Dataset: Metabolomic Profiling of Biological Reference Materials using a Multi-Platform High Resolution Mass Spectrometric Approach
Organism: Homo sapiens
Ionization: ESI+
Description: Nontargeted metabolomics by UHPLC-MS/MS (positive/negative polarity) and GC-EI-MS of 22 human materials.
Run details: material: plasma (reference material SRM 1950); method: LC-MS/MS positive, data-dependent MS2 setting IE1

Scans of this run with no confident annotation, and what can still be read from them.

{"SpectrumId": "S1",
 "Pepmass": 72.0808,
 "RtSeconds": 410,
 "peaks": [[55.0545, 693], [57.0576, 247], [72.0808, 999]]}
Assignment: Likely formula C4H9N ([M+H]+, ion C4H10N+). Confidence 0.92.
Ranked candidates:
  Pyrrolidine, C1CCNC1 as [M+H]+: 0.38
  1-amino-2-methylpropan-2-ol, CC(C)(O)CN as [M+H-H2O]+: 0.05
  other: 0.57
Assigned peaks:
  55.0545 = C4H7+ loss of NH3
  72.0808 = precursor

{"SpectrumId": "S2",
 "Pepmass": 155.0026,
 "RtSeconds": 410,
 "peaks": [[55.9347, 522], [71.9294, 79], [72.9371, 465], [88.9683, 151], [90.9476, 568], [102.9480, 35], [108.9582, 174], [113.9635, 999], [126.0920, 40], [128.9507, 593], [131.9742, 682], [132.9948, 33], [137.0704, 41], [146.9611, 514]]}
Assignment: Reads as inorganic or metal-containing ion. Confidence 0.80.

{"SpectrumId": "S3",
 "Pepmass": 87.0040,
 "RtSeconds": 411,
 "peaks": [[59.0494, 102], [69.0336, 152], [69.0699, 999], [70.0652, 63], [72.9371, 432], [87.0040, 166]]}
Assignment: No annotation.

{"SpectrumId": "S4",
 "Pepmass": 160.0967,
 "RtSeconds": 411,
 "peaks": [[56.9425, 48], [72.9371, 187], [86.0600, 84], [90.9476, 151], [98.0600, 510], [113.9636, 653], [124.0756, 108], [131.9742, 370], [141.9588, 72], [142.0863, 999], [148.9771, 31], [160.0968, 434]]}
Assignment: Likely formula C7H13NO3 ([M+H]+, ion C7H14NO3+). A better scan would help confirm this. Confidence 0.92.
Ranked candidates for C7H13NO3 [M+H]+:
  1-(2,3-dihydroxypropyl)pyrrolidin-2-one, O=C1CCCN1CC(O)CO (in silico): 0.15
  other: 0.85
Assigned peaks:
  86.0600 = C4H8NO+ loss of C3H6O2
  98.0600 = C5H8NO+ loss of C2H6O2
  124.0756 = C7H10NO+ loss of 2 H2O
  142.0863 = C7H12NO2+ loss of H2O
  160.0968 = precursor

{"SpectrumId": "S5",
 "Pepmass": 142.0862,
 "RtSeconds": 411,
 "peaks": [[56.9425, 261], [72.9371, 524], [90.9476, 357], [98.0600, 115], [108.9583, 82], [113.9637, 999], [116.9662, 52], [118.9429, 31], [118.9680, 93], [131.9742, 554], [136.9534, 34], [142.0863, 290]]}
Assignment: Best ion formula, uncertain: C7H12NO2+. Much of the strong signal is not assigned to this ion.

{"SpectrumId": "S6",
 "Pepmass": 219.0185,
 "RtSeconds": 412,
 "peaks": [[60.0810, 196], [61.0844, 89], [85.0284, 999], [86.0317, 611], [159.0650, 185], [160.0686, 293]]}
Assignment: Fragments with one fitting formula: 85.0284 C4H5O2+.

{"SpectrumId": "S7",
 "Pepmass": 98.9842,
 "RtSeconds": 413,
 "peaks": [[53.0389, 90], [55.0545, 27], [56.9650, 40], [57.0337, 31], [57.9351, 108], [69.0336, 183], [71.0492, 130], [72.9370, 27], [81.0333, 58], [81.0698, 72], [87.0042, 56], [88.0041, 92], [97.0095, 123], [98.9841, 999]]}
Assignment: No confident match or formula.

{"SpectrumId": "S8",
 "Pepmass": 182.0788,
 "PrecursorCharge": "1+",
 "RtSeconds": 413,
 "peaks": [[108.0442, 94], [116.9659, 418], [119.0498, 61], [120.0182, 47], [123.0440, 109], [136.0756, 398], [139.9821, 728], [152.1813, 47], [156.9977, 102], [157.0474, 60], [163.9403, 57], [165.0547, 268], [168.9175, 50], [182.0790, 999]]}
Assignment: Fragments with one fitting formula: 108.0442 C6H6NO+.

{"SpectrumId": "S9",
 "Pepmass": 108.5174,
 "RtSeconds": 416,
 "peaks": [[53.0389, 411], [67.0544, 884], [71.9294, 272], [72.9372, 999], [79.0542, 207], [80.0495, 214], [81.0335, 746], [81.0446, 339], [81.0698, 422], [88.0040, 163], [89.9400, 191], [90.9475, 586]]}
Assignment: No annotation.

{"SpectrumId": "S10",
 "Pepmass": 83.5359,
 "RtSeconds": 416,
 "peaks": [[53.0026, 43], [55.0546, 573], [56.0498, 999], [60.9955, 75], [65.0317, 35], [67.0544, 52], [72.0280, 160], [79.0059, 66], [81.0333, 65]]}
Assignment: Not annotated.

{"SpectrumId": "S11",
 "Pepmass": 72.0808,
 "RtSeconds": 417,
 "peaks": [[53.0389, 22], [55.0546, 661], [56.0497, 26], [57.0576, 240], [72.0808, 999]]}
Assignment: Likely formula C4H9N ([M+H]+, ion C4H10N+). Confidence 0.92.
Ranked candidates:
  Pyrrolidine, C1CCNC1 as [M+H]+: 0.38
  1-amino-2-methylpropan-2-ol, CC(C)(O)CN as [M+H-H2O]+: 0.05
  other: 0.57
Assigned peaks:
  55.0546 = C4H7+ loss of NH3
  72.0808 = precursor

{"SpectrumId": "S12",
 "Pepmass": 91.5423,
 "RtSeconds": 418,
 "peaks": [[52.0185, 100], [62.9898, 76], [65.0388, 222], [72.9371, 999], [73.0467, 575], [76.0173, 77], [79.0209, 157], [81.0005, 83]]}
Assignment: Unknown.

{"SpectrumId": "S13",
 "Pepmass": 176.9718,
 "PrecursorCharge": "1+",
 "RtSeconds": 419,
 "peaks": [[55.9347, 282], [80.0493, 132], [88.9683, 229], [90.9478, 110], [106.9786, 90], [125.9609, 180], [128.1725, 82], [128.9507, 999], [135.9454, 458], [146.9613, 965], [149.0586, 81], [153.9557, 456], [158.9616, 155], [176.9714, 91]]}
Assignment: Reads as inorganic or metal-containing ion. Confidence 0.80.

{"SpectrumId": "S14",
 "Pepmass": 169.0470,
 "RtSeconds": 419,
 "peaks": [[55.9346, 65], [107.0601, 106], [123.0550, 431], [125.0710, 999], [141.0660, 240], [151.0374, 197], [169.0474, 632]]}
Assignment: Best ion formula, uncertain: C6H10NaO4+. Another ion of the same compound would help confirm this.

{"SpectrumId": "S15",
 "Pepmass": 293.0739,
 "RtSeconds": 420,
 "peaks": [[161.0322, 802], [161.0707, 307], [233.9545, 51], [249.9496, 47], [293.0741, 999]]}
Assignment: Best ion formula, uncertain: C11H14N2NaO6+. Another ion of the same compound would help confirm this. Confidence 0.69.
Assigned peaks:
  161.0322 = C6H6N2NaO2+ loss of C5H8O4
  161.0707 = C9H9N2O+ loss of C2H5NaO5
  293.0741 = precursor

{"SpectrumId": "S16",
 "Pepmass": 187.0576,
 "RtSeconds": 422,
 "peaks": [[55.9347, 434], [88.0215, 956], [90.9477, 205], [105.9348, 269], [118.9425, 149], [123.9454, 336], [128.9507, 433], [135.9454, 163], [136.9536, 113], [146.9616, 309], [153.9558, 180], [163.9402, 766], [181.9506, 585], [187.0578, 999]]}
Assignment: Best ion formula, uncertain: C6H12NaO5+. This spectrum alone may not be enough to confirm it. Much of the strong signal is not assigned to this ion.

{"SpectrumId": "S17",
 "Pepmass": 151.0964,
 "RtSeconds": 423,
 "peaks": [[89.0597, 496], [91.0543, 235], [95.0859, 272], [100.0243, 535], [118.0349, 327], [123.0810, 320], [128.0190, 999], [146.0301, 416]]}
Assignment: Ion formula C6H15O4+; adduct and structure open.

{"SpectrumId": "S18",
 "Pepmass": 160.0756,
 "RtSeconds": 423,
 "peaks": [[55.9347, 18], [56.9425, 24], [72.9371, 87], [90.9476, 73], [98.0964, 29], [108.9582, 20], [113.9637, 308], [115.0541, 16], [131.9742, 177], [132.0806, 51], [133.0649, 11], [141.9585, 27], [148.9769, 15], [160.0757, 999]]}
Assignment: Ion formula C10H10NO+; adduct and structure open. A better scan would help confirm this.

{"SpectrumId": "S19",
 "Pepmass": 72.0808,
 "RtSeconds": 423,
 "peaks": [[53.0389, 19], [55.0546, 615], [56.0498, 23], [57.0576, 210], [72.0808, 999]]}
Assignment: Likely formula C4H9N ([M+H]+, ion C4H10N+). Confidence 0.92.
Ranked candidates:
  Pyrrolidine, C1CCNC1 as [M+H]+: 0.38
  1-amino-2-methylpropan-2-ol, CC(C)(O)CN as [M+H-H2O]+: 0.05
  other: 0.57
Assigned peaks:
  55.0546 = C4H7+ loss of NH3
  72.0808 = precursor

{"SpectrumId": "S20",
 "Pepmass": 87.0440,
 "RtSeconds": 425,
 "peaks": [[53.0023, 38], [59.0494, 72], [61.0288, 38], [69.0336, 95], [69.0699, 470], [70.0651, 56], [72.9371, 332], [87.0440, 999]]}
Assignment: Mass differences fit H2O to 69.0336, CO to 59.0494. Fragments with one fitting formula: 69.0336 C4H5O+, 61.0288 C2H5O2+, 59.0494 C3H7O+.

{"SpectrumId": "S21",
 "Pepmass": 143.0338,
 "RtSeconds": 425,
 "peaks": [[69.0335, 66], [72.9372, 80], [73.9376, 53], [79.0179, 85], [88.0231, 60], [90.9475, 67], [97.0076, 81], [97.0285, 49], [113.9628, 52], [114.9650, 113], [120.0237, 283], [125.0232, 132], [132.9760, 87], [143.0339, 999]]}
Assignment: Likely formula C6H6O4 ([M+H]+, ion C6H7O4+).

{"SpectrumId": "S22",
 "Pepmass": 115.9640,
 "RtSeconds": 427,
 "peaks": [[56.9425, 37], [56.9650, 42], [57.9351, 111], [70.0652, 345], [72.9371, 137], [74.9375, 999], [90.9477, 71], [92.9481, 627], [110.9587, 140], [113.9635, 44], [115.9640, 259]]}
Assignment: Probably not a sample metabolite as such: nickel adduct ion, NiC2H4NO+. Confidence 0.82.

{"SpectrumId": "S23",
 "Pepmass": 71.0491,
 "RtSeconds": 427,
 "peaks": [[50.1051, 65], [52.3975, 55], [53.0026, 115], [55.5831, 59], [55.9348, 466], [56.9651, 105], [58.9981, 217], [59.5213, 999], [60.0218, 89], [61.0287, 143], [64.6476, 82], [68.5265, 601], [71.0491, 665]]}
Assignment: Best ion formula, uncertain: C4H7O+. A better scan would help confirm this. Much of the strong signal is not assigned to this ion.

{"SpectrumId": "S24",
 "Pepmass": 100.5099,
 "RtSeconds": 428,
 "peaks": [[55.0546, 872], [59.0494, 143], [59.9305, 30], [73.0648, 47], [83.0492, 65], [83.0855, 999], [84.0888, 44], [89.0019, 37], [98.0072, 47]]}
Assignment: No confident match or formula.

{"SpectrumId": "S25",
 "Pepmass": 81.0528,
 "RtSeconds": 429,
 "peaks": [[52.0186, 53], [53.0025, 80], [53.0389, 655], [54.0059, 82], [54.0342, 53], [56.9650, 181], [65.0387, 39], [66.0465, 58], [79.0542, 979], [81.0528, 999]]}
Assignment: Unassigned.

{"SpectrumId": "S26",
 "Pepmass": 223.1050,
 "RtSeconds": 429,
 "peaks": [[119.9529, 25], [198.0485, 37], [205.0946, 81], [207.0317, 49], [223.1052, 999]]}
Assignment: Best ion formula, uncertain: C9H16N2NaO3+.

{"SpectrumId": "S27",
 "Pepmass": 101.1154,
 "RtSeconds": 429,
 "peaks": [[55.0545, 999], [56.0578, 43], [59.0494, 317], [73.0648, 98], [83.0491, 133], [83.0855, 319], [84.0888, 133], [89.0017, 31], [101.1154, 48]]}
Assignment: Ion formula C6H14N+; adduct and structure open. What was isolated is the M+1 isotope of that ion. Confidence 0.94.

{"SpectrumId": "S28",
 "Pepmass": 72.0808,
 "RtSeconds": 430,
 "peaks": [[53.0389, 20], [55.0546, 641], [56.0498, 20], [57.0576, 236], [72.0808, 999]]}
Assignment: Ion formula C4H10N+; adduct and structure open. Possibly formed in the source. Confidence 1.00.
Assigned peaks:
  55.0546 = C4H7+ loss of NH3
  72.0808 = precursor

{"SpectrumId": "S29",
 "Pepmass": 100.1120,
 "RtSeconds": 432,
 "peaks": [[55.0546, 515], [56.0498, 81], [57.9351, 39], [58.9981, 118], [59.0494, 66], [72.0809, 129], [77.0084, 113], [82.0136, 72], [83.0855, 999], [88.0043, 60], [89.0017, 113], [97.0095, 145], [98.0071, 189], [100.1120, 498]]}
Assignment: Tentatively Cyclohexylamine, NC1CCCCC1 (C6H13N, [M+H]+). Confidence 0.58.
Ranked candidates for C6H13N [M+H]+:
  Cyclohexylamine, NC1CCCCC1: 0.58
  other: 0.42
Assigned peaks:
  55.0546 = C4H7+ loss of C2H7N
  56.0498 = C3H6N+ loss of C3H8
  72.0809 = C4H10N+ loss of C2H4
  83.0855 = C6H11+ loss of NH3
  100.1120 = precursor
